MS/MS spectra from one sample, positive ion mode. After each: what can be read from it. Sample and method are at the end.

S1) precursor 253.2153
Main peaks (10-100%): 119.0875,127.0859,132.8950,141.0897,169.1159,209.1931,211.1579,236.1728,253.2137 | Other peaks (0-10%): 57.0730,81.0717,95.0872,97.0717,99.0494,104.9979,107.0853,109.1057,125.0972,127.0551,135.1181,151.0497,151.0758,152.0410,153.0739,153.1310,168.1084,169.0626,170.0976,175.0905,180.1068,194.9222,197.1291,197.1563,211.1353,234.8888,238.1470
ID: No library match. Formula: undetermined. By mass alone: 125.0972 C8H13O+, 107.0853 C8H11+. Retention time: 47 s.

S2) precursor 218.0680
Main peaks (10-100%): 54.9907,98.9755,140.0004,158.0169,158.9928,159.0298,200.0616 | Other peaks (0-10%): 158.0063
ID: Probably not a sample metabolite as such: calcium adduct ion, CaC5H17NO4Na+. Retention time: 54 s.

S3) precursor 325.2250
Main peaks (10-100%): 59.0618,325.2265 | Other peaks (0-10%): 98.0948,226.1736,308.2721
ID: Composition C14H34N2O4P+; not identified further. Another ion of the same compound would help confirm this. Retention time: 63 s.

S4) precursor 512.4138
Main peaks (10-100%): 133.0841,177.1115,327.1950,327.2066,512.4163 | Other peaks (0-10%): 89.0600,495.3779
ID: Best ion formula, uncertain: C26H58NO8+. A better scan would help confirm this. Retention time: 56 s.

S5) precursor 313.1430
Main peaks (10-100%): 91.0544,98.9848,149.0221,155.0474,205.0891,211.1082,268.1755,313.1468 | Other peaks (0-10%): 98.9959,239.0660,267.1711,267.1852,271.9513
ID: Composition C19H21O4+; not identified further. A better scan would help confirm this. Retention time: 63 s.

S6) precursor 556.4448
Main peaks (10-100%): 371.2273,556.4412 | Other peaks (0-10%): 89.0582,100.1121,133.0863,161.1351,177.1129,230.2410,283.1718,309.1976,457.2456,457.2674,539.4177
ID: Fragments: 539.4177 C28H59O9+, 371.2273 C16H35O9+, 177.1129 C8H17O4+, 133.0863 C6H13O3+. Tentatively Octaethylene glycol monododecyl ether, CCCCCCCCCCCCOCCOCCOCCOCCOCCOCCOCCOCCO or a related isomer (C28H58O9, [M+NH4]+). Likely class: Organooxygen compounds. Retention time: 58 s.
Possible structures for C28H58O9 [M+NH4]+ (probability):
  Octaethylene glycol monododecyl ether, CCCCCCCCCCCCOCCOCCOCCOCCOCCOCCOCCOCCO: 0.46
  none of these: 0.54

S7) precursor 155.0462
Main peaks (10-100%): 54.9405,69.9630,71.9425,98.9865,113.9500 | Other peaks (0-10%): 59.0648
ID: Reads as inorganic or metal-containing ion. Retention time: 62 s.

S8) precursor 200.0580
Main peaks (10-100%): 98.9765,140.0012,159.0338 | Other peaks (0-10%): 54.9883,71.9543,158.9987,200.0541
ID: Probably not a sample metabolite as such: calcium adduct ion, CaC7H14NO3+. Retention time: 57 s.

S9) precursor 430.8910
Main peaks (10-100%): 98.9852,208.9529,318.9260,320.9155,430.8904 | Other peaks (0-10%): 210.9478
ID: Reads as inorganic or metal-containing ion. Retention time: 48 s.

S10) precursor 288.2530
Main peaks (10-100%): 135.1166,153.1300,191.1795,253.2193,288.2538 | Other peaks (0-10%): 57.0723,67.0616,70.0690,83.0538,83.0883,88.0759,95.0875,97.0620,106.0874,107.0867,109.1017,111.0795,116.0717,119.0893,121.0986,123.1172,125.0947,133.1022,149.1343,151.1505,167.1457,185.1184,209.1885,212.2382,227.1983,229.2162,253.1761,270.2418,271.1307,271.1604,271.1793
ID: Best ion formula, uncertain: C16H34NO3+. A better scan would help confirm this. Retention time: 55 s.

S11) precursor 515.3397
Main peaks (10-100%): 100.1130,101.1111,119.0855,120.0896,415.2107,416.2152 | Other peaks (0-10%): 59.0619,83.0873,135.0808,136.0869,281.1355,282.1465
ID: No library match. Formula: undetermined. By mass alone: 119.0855 C9H11+, 100.1130 C6H14N+. Retention time: 46 s.

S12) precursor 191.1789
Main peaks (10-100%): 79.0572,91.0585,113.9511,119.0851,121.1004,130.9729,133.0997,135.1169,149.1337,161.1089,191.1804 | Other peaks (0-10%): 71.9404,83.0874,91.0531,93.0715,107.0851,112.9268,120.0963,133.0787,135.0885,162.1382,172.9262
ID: Composition C14H23+; not identified further. A better scan would help confirm this. Retention time: 49 s.

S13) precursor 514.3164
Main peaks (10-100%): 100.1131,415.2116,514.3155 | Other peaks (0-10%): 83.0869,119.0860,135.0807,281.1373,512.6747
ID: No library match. Candidate ion formulas, none certain: C30H44NO6+ 0.50. Assuming C30H44NO6+: peaks explained: 415.2116 C24H31O6+, 100.1131 C6H14N+. Retention time: 44 s.

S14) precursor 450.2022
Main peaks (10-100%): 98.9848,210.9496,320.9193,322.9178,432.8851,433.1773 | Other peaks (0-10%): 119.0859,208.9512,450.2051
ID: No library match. Formula: undetermined. Precursor loses NH3 to 433.1773. By mass alone: 119.0859 C9H11+. Retention time: 51 s.

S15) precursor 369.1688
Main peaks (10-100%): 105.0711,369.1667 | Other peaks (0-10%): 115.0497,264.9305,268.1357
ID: Best ion formula, uncertain: C22H25O5+. Another ion of the same compound would help confirm this. Retention time: 34 s.

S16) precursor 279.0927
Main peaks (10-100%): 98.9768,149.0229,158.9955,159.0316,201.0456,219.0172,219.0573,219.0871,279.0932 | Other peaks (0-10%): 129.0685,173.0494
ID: Composition C18H16OP+; not identified further. Much of the strong signal is not assigned to this ion. Retention time: 55 s.

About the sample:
Material: lipid standards
Method: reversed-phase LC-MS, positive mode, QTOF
Run type: standard
Study: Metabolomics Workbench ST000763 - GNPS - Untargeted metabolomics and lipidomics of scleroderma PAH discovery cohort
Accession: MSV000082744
